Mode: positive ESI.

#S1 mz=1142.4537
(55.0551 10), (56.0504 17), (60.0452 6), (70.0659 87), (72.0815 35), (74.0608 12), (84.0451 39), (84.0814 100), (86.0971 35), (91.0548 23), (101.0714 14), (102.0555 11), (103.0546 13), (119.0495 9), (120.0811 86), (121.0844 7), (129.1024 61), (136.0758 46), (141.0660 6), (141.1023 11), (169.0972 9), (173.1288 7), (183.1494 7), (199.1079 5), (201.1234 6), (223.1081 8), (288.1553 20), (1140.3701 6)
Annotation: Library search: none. Formula: undetermined. Fragments with one fitting formula: 173.1288 C8H17N2O2+, 141.1023 C7H13N2O+, 141.0660 C6H9N2O2+, 136.0758 C8H10NO+, 129.1024 C6H13N2O+, 120.0811 C8H10N+, 103.0546 C8H7+, 102.0555 C4H8NO2+, 101.0714 C4H9N2O+, 91.0548 C7H7+, 86.0971 C5H12N+, 84.0814 C5H10N+, 84.0451 C4H6NO+, 74.0608 C3H8NO+, 72.0815 C4H10N+, 70.0659 C4H8N+. Eluted at 7.9 min.

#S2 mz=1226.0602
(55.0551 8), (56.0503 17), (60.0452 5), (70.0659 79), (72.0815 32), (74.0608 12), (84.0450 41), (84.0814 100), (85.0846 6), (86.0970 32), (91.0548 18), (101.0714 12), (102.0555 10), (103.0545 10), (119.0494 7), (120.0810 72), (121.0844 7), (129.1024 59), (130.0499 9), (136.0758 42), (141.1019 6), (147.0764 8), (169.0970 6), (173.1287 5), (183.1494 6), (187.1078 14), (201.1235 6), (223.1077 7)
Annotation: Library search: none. Formula: undetermined. Fragments with one fitting formula: 136.0758 C8H10NO+, 130.0499 C5H8NO3+, 129.1024 C6H13N2O+, 120.0810 C8H10N+, 103.0545 C8H7+, 102.0555 C4H8NO2+, 101.0714 C4H9N2O+, 91.0548 C7H7+, 86.0970 C5H12N+, 84.0814 C5H10N+, 84.0450 C4H6NO+, 74.0608 C3H8NO+, 72.0815 C4H10N+, 70.0659 C4H8N+. Eluted at 7.9 min.

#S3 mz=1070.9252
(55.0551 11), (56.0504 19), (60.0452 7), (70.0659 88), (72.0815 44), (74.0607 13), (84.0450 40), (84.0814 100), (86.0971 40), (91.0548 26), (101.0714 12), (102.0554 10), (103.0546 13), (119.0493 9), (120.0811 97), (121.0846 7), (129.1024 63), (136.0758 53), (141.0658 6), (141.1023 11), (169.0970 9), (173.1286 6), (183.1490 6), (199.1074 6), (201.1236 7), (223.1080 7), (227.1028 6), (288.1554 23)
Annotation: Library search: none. Formula: undetermined. Fragments with one fitting formula: 173.1286 C8H17N2O2+, 141.1023 C7H13N2O+, 136.0758 C8H10NO+, 129.1024 C6H13N2O+, 120.0811 C8H10N+, 103.0546 C8H7+, 102.0554 C4H8NO2+, 101.0714 C4H9N2O+, 91.0548 C7H7+, 86.0971 C5H12N+, 84.0814 C5H10N+, 84.0450 C4H6NO+, 74.0607 C3H8NO+, 72.0815 C4H10N+, 70.0659 C4H8N+. Eluted at 8.0 min.

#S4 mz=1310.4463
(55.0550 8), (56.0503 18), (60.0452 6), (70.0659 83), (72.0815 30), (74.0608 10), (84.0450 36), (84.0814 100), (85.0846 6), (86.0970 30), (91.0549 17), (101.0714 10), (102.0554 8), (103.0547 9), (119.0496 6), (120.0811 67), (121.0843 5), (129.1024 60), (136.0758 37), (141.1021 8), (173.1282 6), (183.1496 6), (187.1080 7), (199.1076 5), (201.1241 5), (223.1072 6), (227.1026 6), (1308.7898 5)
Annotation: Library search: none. Formula: undetermined. Fragments with one fitting formula: 136.0758 C8H10NO+, 129.1024 C6H13N2O+, 120.0811 C8H10N+, 103.0547 C8H7+, 102.0554 C4H8NO2+, 101.0714 C4H9N2O+, 91.0549 C7H7+, 86.0970 C5H12N+, 84.0814 C5H10N+, 84.0450 C4H6NO+, 74.0608 C3H8NO+, 72.0815 C4H10N+, 70.0659 C4H8N+. Eluted at 8.0 min.

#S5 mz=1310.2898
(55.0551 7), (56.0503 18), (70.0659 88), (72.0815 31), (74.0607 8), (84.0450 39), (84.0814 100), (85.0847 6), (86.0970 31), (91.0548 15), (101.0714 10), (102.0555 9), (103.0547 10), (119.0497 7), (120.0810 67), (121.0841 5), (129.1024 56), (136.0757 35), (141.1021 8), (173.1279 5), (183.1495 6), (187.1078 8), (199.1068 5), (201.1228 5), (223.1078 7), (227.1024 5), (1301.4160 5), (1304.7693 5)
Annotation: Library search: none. Formula: undetermined. Fragments with one fitting formula: 136.0757 C8H10NO+, 129.1024 C6H13N2O+, 120.0810 C8H10N+, 103.0547 C8H7+, 102.0555 C4H8NO2+, 101.0714 C4H9N2O+, 91.0548 C7H7+, 86.0970 C5H12N+, 84.0814 C5H10N+, 84.0450 C4H6NO+, 74.0607 C3H8NO+, 72.0815 C4H10N+, 70.0659 C4H8N+. Eluted at 8.0 min.

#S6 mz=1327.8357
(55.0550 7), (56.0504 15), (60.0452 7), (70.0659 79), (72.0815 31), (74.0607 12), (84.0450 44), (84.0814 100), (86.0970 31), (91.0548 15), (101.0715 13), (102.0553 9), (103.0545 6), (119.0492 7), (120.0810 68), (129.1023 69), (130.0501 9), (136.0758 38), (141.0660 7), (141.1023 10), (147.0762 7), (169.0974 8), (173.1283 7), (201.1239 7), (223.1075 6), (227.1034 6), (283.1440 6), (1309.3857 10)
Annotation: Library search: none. Formula: undetermined. Fragments with one fitting formula: 169.0974 C8H13N2O2+, 141.1023 C7H13N2O+, 141.0660 C6H9N2O2+, 136.0758 C8H10NO+, 130.0501 C5H8NO3+, 129.1023 C6H13N2O+, 120.0810 C8H10N+, 119.0492 C8H7O+, 103.0545 C8H7+, 102.0553 C4H8NO2+, 101.0715 C4H9N2O+, 91.0548 C7H7+, 86.0970 C5H12N+, 84.0814 C5H10N+, 84.0450 C4H6NO+, 74.0607 C3H8NO+, 72.0815 C4H10N+, 70.0659 C4H8N+, 60.0452 C2H6NO+. Eluted at 8.1 min.

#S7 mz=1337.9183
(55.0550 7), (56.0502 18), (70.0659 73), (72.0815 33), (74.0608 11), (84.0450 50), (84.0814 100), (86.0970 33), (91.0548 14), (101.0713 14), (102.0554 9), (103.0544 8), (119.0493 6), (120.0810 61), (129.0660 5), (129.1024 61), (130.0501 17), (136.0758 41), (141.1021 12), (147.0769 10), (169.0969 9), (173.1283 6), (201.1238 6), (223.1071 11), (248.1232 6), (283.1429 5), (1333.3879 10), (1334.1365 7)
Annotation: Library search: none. Formula: undetermined. Fragments with one fitting formula: 147.0769 C5H11N2O3+, 136.0758 C8H10NO+, 130.0501 C5H8NO3+, 129.1024 C6H13N2O+, 129.0660 C5H9N2O2+, 120.0810 C8H10N+, 103.0544 C8H7+, 102.0554 C4H8NO2+, 101.0713 C4H9N2O+, 91.0548 C7H7+, 86.0970 C5H12N+, 84.0814 C5H10N+, 84.0450 C4H6NO+, 74.0608 C3H8NO+, 72.0815 C4H10N+, 70.0659 C4H8N+, 55.0550 C4H7+. Eluted at 8.1 min.

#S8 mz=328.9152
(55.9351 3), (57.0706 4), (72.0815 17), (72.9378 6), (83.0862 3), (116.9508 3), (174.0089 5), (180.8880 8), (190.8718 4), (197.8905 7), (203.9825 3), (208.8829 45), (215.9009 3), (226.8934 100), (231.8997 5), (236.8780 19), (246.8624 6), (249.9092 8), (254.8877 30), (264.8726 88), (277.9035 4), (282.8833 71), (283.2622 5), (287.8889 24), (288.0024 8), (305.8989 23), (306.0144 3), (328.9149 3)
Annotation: Reads as inorganic or metal-containing ion. Eluted at 8.6 min.

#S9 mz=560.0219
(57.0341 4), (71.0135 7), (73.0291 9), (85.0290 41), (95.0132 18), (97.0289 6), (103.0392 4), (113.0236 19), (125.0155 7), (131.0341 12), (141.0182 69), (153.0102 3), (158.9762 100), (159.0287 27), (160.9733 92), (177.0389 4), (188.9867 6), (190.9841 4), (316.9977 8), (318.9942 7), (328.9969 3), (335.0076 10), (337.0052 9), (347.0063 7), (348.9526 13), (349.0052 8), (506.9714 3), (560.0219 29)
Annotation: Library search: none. Formula: undetermined. Fragments with one fitting formula: 113.0236 C5H5O3+, 97.0289 C5H5O2+, 95.0132 C5H3O2+, 85.0290 C4H5O2+, 73.0291 C3H5O2+, 71.0135 C3H3O2+. Eluted at 9.1 min.

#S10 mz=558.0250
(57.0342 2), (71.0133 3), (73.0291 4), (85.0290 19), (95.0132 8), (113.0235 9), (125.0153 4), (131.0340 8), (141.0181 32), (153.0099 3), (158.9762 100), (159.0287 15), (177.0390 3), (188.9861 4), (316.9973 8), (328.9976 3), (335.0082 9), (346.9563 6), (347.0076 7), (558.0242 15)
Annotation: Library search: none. Formula: undetermined. Fragments with one fitting formula: 113.0235 C5H5O3+, 95.0132 C5H3O2+, 85.0290 C4H5O2+. Eluted at 9.1 min.

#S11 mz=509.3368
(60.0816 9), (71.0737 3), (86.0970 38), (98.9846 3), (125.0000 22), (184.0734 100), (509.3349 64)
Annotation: Ion formula probably C24H50N2O7P+. This scan alone may not settle the call. Eluted at 9.7 min.
Peak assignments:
m/z 509.3349 C24H50N2O7P+ precursor
m/z 184.0734 C5H15NO4P+
m/z 125.0000 C2H6O4P+
m/z 86.0970 C5H12N+
m/z 60.0816 C3H10N+
Structure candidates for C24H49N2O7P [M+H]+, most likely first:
CCCCCCCCCCCCCCCC(=O)NC(COP(=O)([O-])OCC[N+](C)(C)C)C(=O)O, p=11%
something else, p=89%

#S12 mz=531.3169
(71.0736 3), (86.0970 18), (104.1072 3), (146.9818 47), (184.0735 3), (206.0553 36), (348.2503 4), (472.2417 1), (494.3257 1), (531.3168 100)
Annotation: Tentatively CCCCCCCCCCCCCCCC(=O)NC(COP(=O)([O-])OCC[N+](C)(C)C)C(=O)O or a related isomer (C24H49N2O7P, [M+Na]+). Eluted at 9.7 min.
Peak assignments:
m/z 531.3168 C24H49N2NaO7P+ precursor
m/z 206.0553 C5H14NNaO4P+
m/z 146.9818 C2H5NaO4P+
m/z 104.1072 C5H14NO+
m/z 86.0970 C5H12N+
Structure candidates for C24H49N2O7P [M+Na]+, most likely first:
CCCCCCCCCCCCCCCC(=O)NC(COP(=O)([O-])OCC[N+](C)(C)C)C(=O)O, p=64%
something else, p=36%

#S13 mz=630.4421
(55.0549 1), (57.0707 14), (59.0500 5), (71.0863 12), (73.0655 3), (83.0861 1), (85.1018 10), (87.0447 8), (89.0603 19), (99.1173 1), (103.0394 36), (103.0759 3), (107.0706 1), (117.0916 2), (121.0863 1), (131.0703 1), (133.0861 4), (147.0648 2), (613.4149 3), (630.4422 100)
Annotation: Tentatively CCCCCCCCCCOCCOCCOCCOCCOCCOCCOCCOCCOCCOCC(=O)O or a related isomer (C30H60O12, [M+NH4]+). Likely class: Carboxylic acids and derivatives. Eluted at 11.1 min.
Peak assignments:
m/z 630.4422 C30H64NO12+ precursor
m/z 147.0648 C6H11O4+
m/z 133.0861 C6H13O3+
m/z 131.0703 C6H11O3+
m/z 117.0916 C6H13O2+
m/z 103.0759 C5H11O2+
m/z 103.0394 C4H7O3+
m/z 89.0603 C4H9O2+
m/z 87.0447 C4H7O2+
m/z 85.1018 C6H13+
m/z 83.0861 C6H11+
m/z 73.0655 C4H9O+
m/z 71.0863 C5H11+
m/z 59.0500 C3H7O+
m/z 57.0707 C4H9+
Structure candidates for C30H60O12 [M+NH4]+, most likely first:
CCCCCCCCCCOCCOCCOCCOCCOCCOCCOCCOCCOCCOCC(=O)O, p=69%
something else, p=31%

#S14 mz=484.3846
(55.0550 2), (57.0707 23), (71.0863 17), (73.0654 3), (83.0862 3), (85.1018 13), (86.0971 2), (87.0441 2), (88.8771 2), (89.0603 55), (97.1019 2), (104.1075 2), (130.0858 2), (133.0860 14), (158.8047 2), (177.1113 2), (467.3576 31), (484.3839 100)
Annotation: Tentatively CCCCCCCCCCOCCOCCOCCOCCOCCOCCOCCO or a related isomer (C24H50O8, [M+NH4]+). Likely class: Organooxygen compounds. Eluted at 11.1 min.
Peak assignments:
m/z 484.3839 C24H54NO8+ precursor
m/z 133.0860 C6H13O3+
m/z 89.0603 C4H9O2+
m/z 85.1018 C6H13+
m/z 83.0862 C6H11+
m/z 73.0654 C4H9O+
m/z 71.0863 C5H11+
m/z 57.0707 C4H9+
Structure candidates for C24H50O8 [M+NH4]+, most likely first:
CCCCCCCCCCOCCOCCOCCOCCOCCOCCOCCO, p=65%
something else, p=35%

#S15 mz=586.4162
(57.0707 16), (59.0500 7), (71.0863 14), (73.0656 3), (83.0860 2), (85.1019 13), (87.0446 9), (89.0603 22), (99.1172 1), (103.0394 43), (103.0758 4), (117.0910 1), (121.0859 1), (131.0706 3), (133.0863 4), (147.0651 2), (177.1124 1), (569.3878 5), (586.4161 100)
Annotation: Tentatively CCCCCCCCCCOCCOCCOCCOCCOCCOCCOCCOCCOCC(=O)O or a related isomer (C28H56O11, [M+NH4]+). Eluted at 11.2 min.
Peak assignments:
m/z 586.4161 C28H60NO11+ precursor
m/z 133.0863 C6H13O3+
m/z 131.0706 C6H11O3+
m/z 103.0758 C5H11O2+
m/z 103.0394 C4H7O3+
m/z 89.0603 C4H9O2+
m/z 87.0446 C4H7O2+
m/z 85.1019 C6H13+
m/z 73.0656 C4H9O+
m/z 71.0863 C5H11+
m/z 59.0500 C3H7O+
m/z 57.0707 C4H9+
Structure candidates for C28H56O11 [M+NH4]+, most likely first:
CCCCCCCCCCOCCOCCOCCOCCOCCOCCOCCOCCOCC(=O)O, p=69%
something else, p=31%

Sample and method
Organism: Homo sapiens
Study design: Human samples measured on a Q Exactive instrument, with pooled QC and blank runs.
Sample metadata: method: Q Exactive
Project: data grenoble-08-06-2020-blabla
Tags: chu
Accession: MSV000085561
